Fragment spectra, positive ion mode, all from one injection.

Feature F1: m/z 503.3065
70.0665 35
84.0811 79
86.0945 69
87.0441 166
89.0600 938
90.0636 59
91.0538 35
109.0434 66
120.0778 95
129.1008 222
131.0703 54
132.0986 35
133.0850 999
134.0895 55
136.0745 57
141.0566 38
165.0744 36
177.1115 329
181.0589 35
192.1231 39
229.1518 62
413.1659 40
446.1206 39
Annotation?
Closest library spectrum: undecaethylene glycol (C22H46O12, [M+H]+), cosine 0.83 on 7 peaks; too weak to name it. Low-mass fragments fit 131.0703 C6H11O3+, 89.0600 C4H9O2+, 87.0441 C4H7O2+, 84.0811 C5H10N+. Often a marker: 89.0600 (polyethylene glycol unit); isomers are possible. Eluted at 194 s.

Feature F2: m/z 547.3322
70.0666 32
86.0957 33
87.0443 64 C4H7O2+
89.0599 877 C4H9O2+
117.0890 26
120.0818 74
129.1039 68
130.0634 24
131.0683 69
133.0855 999
134.0901 77
136.0758 126
137.0788 22
143.1176 25
144.1218 22
157.1311 23
159.0924 26
173.1242 20
175.0953 59 C8H15O4+
177.1111 259
178.1157 75
183.1518 22
203.1031 21
214.1172 21
215.1375 130
221.1383 41 C10H21O5+
223.1543 23
229.1164 20
237.1469 21
240.1280 27
243.1416 21
275.1326 22
486.3098 34
534.2748 23
Identity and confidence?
[M+H]+ of C24H50O13, probably dodecaethylene glycol, OCCOCCOCCOCCOCCOCCOCCOCCOCCOCCOCCOCCO. A better scan would help confirm this. Confidence 0.76. Eluted at 199 s.
Ranked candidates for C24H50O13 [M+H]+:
dodecaethylene glycol, OCCOCCOCCOCCOCCOCCOCCOCCOCCOCCOCCOCCO: 76%
OCCOCCOCCOCCOCCOCCCCOCCOCCOCCOCCOCCOO: 3%
other: 21%

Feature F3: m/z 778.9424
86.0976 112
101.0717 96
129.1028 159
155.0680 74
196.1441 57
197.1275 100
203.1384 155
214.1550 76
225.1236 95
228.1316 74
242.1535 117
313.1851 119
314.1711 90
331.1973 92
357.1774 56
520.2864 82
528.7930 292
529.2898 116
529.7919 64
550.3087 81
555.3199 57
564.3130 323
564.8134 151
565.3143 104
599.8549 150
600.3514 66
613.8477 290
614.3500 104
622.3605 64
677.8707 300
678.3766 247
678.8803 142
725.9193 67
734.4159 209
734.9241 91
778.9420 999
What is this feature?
Low-mass fragments fit 129.1028 C6H13N2O+, 101.0717 C4H9N2O+. Eluted at 190 s.

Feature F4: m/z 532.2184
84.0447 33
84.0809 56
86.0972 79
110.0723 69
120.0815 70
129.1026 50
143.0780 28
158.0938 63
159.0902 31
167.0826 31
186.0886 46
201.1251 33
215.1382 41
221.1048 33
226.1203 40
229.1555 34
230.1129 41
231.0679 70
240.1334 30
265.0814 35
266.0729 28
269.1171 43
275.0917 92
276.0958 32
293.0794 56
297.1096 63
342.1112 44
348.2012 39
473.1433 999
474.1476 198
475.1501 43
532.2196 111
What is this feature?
Losses from the precursor: C3H9N to 473.1433. Low-mass fragments fit 129.1026 C6H13N2O+, 120.0815 C8H10N+, 86.0972 C5H12N+, 84.0809 C5H10N+. Eluted at 176 s.

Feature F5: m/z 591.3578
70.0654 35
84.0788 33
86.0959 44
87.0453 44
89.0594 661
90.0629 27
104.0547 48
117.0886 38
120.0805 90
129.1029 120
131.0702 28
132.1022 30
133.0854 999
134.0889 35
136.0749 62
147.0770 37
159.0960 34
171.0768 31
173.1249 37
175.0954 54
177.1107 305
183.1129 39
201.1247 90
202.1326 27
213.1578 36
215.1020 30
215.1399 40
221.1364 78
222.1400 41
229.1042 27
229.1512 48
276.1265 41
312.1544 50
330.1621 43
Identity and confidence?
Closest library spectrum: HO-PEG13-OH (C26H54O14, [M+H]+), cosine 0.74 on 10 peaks; too weak to name it. Low-mass fragments fit 129.1029 C6H13N2O+, 120.0805 C8H10N+, 89.0594 C4H9O2+. Often a marker: 89.0594 (polyethylene glycol unit); isomers are possible. Eluted at 205 s.

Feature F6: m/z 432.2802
70.0672 13
84.0819 31
86.0953 26
87.0430 50 C4H7O2+
89.0600 955 C4H9O2+
90.0622 28
102.0542 13
103.0387 22
107.0482 13
110.0699 21
120.0798 30
129.1027 52
131.0700 19
133.0856 999
134.0883 93
136.0733 14
175.0962 23
177.1115 302
178.1137 34
187.1439 12
201.1216 28
208.1062 11
215.1417 12
221.1371 53 C10H21O5+
223.1576 15
227.0966 11
239.1466 20
265.1584 15
283.1769 15
371.2256 48 C16H35O9+ (C2H7NO lost)
415.2557 107 C18H39O10+ (NH3 lost)
What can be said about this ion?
[M+NH4]+ of C18H38O10, probably Nonaethylene glycol, OCCOCCOCCOCCOCCOCCOCCOCCOCCO. Likely class: Organooxygen compounds. Confidence 0.87. Eluted at 180 s.
Ranked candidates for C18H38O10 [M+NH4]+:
Nonaethylene glycol, OCCOCCOCCOCCOCCOCCOCCOCCOCCO: 87%
other: 13%

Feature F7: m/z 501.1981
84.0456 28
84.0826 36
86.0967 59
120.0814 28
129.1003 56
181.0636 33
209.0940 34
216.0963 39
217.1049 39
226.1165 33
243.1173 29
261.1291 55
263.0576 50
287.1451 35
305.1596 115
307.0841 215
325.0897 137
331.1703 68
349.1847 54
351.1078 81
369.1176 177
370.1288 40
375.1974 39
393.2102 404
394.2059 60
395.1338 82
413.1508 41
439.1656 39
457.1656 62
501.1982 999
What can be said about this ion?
Low-mass fragments fit 120.0814 C8H10N+, 86.0967 C5H12N+. Eluted at 162 s.

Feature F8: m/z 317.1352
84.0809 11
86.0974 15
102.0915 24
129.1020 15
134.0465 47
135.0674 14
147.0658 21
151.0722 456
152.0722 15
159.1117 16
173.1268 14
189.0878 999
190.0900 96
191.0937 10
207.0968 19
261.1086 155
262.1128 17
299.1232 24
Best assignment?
No confident match or formula. Eluted at 143 s.

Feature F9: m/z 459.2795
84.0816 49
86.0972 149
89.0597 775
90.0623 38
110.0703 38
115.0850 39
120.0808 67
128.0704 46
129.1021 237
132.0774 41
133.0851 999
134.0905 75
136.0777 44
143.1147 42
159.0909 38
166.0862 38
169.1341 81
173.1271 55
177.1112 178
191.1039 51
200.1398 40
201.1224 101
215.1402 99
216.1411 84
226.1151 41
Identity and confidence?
Low-mass fragments fit 169.1341 C9H17N2O+, 120.0808 C8H10N+, 89.0597 C4H9O2+, 86.0972 C5H12N+. Often a marker: 89.0597 (polyethylene glycol unit); isomers are possible. Eluted at 187 s.

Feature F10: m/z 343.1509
84.0806 116 C5H10N+
86.0969 96 C5H12N+
110.0698 107
120.0802 53 C8H10N+
136.0762 48 C8H10NO+
174.0764 143 C8H8N5+
181.0980 49 C9H13N2O2+
183.1128 70 C9H15N2O2+
189.0890 999 C8H9N6+
191.1027 714 C8H11N6+
192.0912 61
207.1002 88
215.1037 78 C10H11N6+
233.1151 378 C10H13N6O+
249.1123 58 C15H13N4+ (CH6N2O3 lost)
269.1113 52
299.1237 61 C14H15N6O2+ (C2H4O lost)
343.1524 57 precursor
Identity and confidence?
Likely formula C16H18N6O3 ([M+H]+, ion C16H19N6O3+). A better scan would help confirm this. Confidence 0.77. Eluted at 174 s.
Ranked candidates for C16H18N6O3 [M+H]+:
CC(=O)Nc1nc(NC2CC2)c2ncn(C3C=CC(C(=O)O)C3)c2n1 (in silico): 13%
other: 87%

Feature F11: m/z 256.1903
93.0733 58
94.0661 99
95.0725 51
96.0821 55
105.0691 91 C8H9+
110.0688 81
158.9253 80
202.1571 55
218.1568 71
220.1706 453 C14H22NO+ (2 H2O lost)
221.1722 60
238.1794 724 C14H24NO2+ (H2O lost)
239.1813 213
256.1894 999 precursor
Identity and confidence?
Likely formula C14H25NO3 ([M+H]+, ion C14H26NO3+). A better scan would help confirm this. Confidence 0.85. Eluted at 144 s.

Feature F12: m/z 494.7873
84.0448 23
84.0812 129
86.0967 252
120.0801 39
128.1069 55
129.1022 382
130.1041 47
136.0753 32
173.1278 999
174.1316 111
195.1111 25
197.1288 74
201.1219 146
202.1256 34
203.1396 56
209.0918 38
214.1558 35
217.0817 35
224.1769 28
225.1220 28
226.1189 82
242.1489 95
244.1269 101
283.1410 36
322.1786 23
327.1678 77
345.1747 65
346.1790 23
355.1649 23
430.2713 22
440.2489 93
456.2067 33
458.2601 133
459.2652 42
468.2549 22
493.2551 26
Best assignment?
Low-mass fragments fit 86.0967 C5H12N+, 84.0812 C5H10N+. Often a marker: 86.0967 (leucine or isoleucine immonium); isomers are possible. Eluted at 197 s.

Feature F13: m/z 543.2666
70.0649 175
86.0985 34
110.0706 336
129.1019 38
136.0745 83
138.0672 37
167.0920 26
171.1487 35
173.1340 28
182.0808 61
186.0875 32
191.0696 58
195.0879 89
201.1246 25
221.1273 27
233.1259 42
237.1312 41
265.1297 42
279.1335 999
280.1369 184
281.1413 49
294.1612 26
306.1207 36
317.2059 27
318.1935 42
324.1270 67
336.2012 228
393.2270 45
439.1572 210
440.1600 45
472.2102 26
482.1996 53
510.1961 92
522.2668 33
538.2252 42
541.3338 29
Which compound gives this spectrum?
Low-mass fragments fit 110.0706 C5H8N3+, 70.0649 C4H8N+. Often a marker: 110.0706 (histidine immonium), 70.0649 (proline immonium); isomers are possible. Eluted at 175 s.

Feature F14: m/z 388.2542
70.0655 16
84.0464 10
84.0808 38
86.0971 33
87.0434 45 C4H7O2+
89.0598 999 C4H9O2+
90.0628 37
110.0711 32
112.0884 19
120.0811 26
129.1040 25
131.0700 21
133.0854 826
134.0898 54
136.0750 31
156.0770 12
157.1352 10
159.0916 11
177.1114 262
178.1151 32
183.1161 13
187.1043 11
195.1276 17
202.1198 10
221.1379 30
239.1494 43 C10H23O6+
283.1743 21
327.1991 26
371.2276 89 C16H35O9+ (NH3 lost)
372.2340 17
What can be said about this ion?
[M+NH4]+ of C16H34O9, probably Octaethylene glycol, OCCOCCOCCOCCOCCOCCOCCOCCO. Confidence 0.89. Eluted at 171 s.
Ranked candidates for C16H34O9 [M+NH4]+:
Octaethylene glycol, OCCOCCOCCOCCOCCOCCOCCOCCO: 89%
other: 11%

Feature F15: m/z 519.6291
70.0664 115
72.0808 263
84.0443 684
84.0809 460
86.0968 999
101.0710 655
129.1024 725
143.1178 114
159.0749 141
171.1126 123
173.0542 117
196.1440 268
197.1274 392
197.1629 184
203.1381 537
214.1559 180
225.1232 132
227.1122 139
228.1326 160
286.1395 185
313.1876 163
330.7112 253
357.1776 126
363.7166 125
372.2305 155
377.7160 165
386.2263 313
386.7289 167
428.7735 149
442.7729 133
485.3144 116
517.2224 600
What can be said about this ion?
Low-mass fragments fit 129.1024 C6H13N2O+, 101.0710 C4H9N2O+, 86.0968 C5H12N+, 84.0809 C5H10N+, 84.0443 C4H6NO+, 72.0808 C4H10N+. Often a marker: 86.0968 (leucine or isoleucine immonium), 84.0809 (lysine or pipecolate immonium), 84.0443 (glutamate or glutamine fragment); isomers are possible. Eluted at 189 s.

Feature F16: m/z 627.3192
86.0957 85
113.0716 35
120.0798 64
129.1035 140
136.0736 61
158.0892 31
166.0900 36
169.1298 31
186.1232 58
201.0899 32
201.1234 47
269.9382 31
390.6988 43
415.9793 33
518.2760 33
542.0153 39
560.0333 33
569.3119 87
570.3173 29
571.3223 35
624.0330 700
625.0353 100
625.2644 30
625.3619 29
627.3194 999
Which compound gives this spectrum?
Low-mass fragments fit 120.0798 C8H10N+, 86.0957 C5H12N+. Eluted at 207 s.

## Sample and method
Sample origin: Homo sapiens
Mass spectrometer: maXis
Preparation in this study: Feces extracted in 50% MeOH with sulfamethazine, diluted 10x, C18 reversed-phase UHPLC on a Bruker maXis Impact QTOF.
Treatment: with buffer
Clinical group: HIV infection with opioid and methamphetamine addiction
Material: feces
Extract: 50% methanol
Method: C18 RP-UHPLC, Bruker maXis Impact
Data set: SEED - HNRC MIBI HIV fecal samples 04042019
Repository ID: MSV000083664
